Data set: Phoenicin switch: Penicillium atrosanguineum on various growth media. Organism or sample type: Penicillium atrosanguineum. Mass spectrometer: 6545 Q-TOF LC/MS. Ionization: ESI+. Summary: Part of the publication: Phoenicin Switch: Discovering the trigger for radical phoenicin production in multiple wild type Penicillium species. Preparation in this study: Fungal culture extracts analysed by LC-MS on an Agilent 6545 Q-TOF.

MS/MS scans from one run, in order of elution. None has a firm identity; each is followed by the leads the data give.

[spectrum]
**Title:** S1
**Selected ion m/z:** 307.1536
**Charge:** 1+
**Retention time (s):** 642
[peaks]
    85.099	3.8
    175.039	20.8 <C10H7O3+>
    187.038	8.5
    191.034	3.2
    193.054	4.0
    215.071	4.5
    271.130	10.5
    289.142	100.0 <C17H21O4+>
    289.739	3.6
The ion is C17H23O5+. A better scan would help confirm this.

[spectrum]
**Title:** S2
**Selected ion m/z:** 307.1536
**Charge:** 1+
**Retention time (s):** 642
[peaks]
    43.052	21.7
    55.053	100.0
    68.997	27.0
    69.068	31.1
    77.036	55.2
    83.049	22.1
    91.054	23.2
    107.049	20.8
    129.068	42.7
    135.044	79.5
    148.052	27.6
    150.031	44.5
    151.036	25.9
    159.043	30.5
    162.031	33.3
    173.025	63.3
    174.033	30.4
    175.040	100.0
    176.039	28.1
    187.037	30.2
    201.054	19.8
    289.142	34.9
The ion is C17H23O5+. A better scan would help confirm this.

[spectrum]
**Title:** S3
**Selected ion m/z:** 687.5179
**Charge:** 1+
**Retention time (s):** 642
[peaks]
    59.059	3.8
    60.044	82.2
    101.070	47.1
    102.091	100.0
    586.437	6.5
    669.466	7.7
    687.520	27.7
Low-mass fragments fit 101.070 C4H9N2O+, 60.044 C2H6NO+.

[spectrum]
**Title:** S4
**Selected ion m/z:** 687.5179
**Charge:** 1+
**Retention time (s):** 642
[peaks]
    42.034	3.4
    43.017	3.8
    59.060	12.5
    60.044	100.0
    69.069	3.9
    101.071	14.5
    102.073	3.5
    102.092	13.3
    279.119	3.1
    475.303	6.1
Low-mass fragments fit 102.092 C5H12NO+, 101.071 C4H9N2O+, 60.044 C2H6NO+.

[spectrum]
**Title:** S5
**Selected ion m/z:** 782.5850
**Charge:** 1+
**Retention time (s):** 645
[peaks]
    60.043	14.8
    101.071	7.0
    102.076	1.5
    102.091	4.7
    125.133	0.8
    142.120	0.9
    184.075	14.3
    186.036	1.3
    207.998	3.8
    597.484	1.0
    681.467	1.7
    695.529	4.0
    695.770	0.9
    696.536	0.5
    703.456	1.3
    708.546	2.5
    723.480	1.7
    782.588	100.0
Low-mass fragments fit 125.133 C9H17+, 101.071 C4H9N2O+.

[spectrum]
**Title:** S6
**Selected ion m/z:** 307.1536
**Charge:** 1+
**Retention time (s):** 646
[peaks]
    55.053	54.8
    69.068	21.8
    77.038	15.3 <C6H5+>
    91.053	15.9 <C7H7+>
    93.033	26.9 <C6H5O+>
    101.039	26.8 <C8H5+>
    102.045	17.9
    103.053	25.4
    119.049	22.9 <C8H7O+>
    140.059	22.1
    145.027	89.6 <C9H5O2+>
    145.065	60.1 <C10H9O+>
    159.044	17.6 <C10H7O2+>
    163.038	22.6
    174.031	16.6 <C10H6O3+•>
    175.038	83.8 <C10H7O3+>
    187.039	59.6
    188.045	17.3
    191.033	39.1 <C10H7O4+>
    201.053	100.0
    203.068	17.4
    289.141	21.9
The ion is C17H23O5+.
Structure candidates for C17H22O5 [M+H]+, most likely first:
  0.07 CCOC(C)(C)C(O)Cc1c(OC)ccc2ccc(=O)oc12
  0.05 8-(2-ethoxy-3-hydroxy-3-methylbutyl)-7-methoxychromen-2-one, CCOC(Cc1c(OC)ccc2ccc(=O)oc12)C(C)(C)O
  0.88 not listed

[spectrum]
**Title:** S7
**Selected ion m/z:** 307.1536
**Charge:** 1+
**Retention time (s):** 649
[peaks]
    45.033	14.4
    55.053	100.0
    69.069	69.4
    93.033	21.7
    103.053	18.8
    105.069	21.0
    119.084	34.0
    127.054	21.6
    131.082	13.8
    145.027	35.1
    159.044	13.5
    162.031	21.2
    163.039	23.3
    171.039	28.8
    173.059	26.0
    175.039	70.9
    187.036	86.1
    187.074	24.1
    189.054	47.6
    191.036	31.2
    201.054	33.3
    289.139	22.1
The ion is C17H23O5+.

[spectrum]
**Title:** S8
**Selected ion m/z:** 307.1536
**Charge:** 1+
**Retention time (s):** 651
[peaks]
    55.055	5.8 <C4H7+>
    175.037	23.5
    187.037	7.3
    189.055	6.5 <C11H9O3+>
    191.037	5.8
    201.055	5.1
    203.068	3.8
    207.132	3.1
    229.083	4.8
    271.132	13.2 <C17H19O3+>
    289.143	100.0 <C17H21O4+>
    289.204	4.4
The ion is C17H23O5+. A better scan would help confirm this.

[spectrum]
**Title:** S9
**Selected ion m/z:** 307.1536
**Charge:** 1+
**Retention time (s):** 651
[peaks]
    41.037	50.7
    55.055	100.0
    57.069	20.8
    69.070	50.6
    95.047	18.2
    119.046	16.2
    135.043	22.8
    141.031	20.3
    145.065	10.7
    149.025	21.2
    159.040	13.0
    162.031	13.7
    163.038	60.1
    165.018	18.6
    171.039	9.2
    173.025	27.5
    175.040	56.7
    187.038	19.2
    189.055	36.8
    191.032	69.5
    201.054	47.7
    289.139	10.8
The ion is C17H23O5+. A better scan would help confirm this.

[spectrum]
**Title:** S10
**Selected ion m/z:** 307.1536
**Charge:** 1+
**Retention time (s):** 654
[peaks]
    131.047	7.7
    271.130	11.1
    289.143	100.0 <C17H21O4+>
    307.153	86.3 <precursor>
C17H23O5+; most likely C17H22O5 as [M+H]+. No structure assigned.
Structure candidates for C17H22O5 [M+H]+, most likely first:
  0.12 CC1=CCC2C(C1)c1c(O)cc(C(O)(O)O)cc1OC2(C)C
  0.09 5-Oxolasiodiplodin, COc1cc(O)cc2c1C(=O)OC(C)CC(=O)CCCCC2
  0.79 not listed

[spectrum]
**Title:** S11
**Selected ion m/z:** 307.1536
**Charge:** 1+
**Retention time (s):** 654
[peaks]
    97.100	13.0
    175.037	17.7
    187.036	10.2
    189.055	4.0
    193.049	3.6
    201.056	7.2
    215.070	5.5
    271.130	12.6
    289.143	100.0 <C17H21O4+>
C17H23O5+; most likely C17H22O5 as [M+H]+. No structure assigned. A better scan would help confirm this.
Structure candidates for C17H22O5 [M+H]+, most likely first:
  0.10 CC1=CCC2C(C1)c1c(O)cc(C(O)(O)O)cc1OC2(C)C
  0.07 5-Oxolasiodiplodin, COc1cc(O)cc2c1C(=O)OC(C)CC(=O)CCCCC2
  0.83 not listed

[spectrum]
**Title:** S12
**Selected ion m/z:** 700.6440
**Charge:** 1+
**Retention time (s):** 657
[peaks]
    88.075	20.2 <C4H10NO+>
    100.037	5.9
    102.091	5.1 <C5H12NO+>
    109.100	3.6
    264.268	9.9 <C18H34N+>
    282.280	15.2 <C18H36NO+>
    389.204	4.5
    634.603	6.8
    646.613	8.3 <C42H80NO3+>
    664.628	8.3
    682.451	4.4
    682.634	100.0 <C42H84NO5+>
    683.645	3.8
    700.646	67.5 <precursor>
A weak lead: Cer 42:0;O5, C42H85NO6, [M+H]+. A better scan would help confirm this.

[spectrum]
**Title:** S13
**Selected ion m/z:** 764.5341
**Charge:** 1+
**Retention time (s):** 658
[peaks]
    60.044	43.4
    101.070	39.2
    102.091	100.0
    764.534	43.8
Low-mass fragments fit 101.070 C4H9N2O+, 60.044 C2H6NO+.

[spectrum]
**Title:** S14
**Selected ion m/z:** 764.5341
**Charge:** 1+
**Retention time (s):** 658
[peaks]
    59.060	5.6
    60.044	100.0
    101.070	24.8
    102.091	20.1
Low-mass fragments fit 101.070 C4H9N2O+, 60.044 C2H6NO+.

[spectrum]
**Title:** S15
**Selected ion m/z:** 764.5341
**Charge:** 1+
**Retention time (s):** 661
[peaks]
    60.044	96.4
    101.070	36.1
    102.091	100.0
Low-mass fragments fit 102.091 C5H12NO+, 101.070 C4H9N2O+, 60.044 C2H6NO+.

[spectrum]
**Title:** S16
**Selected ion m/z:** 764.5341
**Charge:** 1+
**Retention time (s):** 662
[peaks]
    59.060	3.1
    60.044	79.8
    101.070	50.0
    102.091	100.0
Low-mass fragments fit 101.070 C4H9N2O+, 60.044 C2H6NO+.

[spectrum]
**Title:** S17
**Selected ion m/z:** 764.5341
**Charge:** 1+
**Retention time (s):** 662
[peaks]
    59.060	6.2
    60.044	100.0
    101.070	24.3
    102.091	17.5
Low-mass fragments fit 101.070 C4H9N2O+, 60.044 C2H6NO+, 59.060 C2H7N2+.

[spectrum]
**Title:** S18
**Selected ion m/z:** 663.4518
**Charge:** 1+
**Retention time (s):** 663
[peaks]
    253.019	4.3
    349.201	2.8
    495.260	8.6
    551.327	34.5 <C34H48O4P+>
    552.331	3.3
    607.388	71.9 <C38H56O4P+>
    608.384	3.2
    663.452	100.0 <precursor>
Likely Tris(2,4-di-tert-butylphenyl)phosphate, CC(C)(C)c1ccc(OP(=O)(Oc2ccc(C(C)(C)C)cc2C(C)(C)C)Oc2ccc(C(C)(C)C)cc2C(C)(C)C)c(C(C)(C)C)c1 (C42H63O4P, [M+H]+).
Structure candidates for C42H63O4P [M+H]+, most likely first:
  0.77 Tris(2,4-di-tert-butylphenyl)phosphate, CC(C)(C)c1ccc(OP(=O)(Oc2ccc(C(C)(C)C)cc2C(C)(C)C)Oc2ccc(C(C)(C)C)cc2C(C)(C)C)c(C(C)(C)C)c1
  0.23 not listed

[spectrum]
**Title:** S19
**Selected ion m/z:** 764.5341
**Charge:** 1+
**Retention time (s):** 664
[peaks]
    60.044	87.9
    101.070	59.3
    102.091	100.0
Low-mass fragments fit 101.070 C4H9N2O+, 60.044 C2H6NO+.

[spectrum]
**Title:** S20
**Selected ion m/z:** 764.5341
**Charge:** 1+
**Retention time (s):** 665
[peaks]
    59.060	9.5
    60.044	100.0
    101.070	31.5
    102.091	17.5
Low-mass fragments fit 101.070 C4H9N2O+, 60.044 C2H6NO+.

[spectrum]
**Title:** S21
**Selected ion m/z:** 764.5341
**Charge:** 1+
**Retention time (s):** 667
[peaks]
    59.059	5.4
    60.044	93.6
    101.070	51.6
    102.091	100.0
Low-mass fragments fit 101.070 C4H9N2O+, 60.044 C2H6NO+.

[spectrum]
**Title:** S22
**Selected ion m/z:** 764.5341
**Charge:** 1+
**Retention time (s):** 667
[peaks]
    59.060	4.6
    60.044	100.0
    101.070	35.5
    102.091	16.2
Low-mass fragments fit 101.070 C4H9N2O+, 60.044 C2H6NO+.
